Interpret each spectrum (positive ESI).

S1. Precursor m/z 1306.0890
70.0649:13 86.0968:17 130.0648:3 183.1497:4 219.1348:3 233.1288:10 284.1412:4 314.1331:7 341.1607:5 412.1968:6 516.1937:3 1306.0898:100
By mass alone: 130.0648 C9H8N+, 86.0968 C5H12N+, 70.0649 C4H8N+. Possible markers: 130.0648 (indole methylene), 86.0968 (leucine or isoleucine immonium), 70.0649 (proline immonium). Eluted at 568 s.

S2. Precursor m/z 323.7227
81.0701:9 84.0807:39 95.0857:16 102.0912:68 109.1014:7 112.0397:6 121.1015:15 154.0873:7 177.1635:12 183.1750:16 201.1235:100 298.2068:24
By mass alone: 121.1015 C9H13+, 112.0397 C5H6NO2+, 109.1014 C8H13+, 95.0857 C7H11+, 84.0807 C5H10N+, 81.0701 C6H9+. Possible markers: 84.0807 (lysine or pipecolate immonium). Eluted at 578 s.

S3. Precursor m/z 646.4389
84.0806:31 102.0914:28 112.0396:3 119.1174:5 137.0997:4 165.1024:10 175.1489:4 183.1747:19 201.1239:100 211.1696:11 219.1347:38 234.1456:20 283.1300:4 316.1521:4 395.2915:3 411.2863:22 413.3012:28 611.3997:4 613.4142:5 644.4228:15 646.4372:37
By mass alone: 119.1174 C5H15N2O+, 84.0806 C5H10N+. Possible markers: 84.0806 (lysine or pipecolate immonium). Eluted at 581 s.

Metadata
Source: Tenacibaculum
Instrument: impact II
Preparation in this study: Cultures on agar or in broth extracted with 2:2:1 MeOH:EtOAc:H2O, wet or lyophilized; LC-MS/MS on a Bruker impact II QTOF.
Strain: Cn-5-34
Medium: agar
Extract: Lyophilized
Study: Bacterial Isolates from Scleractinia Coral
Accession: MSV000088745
